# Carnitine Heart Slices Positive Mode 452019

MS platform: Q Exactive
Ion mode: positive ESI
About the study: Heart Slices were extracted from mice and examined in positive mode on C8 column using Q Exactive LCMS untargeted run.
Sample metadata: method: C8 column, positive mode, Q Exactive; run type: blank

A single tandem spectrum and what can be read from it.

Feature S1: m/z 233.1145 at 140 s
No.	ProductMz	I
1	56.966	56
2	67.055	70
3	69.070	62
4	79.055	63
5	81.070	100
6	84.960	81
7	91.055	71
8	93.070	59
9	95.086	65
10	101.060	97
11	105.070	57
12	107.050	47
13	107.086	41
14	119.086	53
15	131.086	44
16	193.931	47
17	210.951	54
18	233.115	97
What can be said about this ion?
Likely formula C12H18O3 ([M+Na]+, ion C12H18NaO3+). Another ion of the same compound would help confirm this.
Peak assignments: 67.055 = C5H7+; 69.070 = C5H9+; 79.055 = C6H7+; 81.070 = C6H9+; 91.055 = C7H7+; 93.070 = C7H9+; 95.086 = C7H11+; 101.060 = C5H9O2+; 105.070 = C8H9+; 107.050 = C7H7O+; 107.086 = C8H11+; 119.086 = C9H11+; 131.086 = C10H11+; 233.115 = precursor
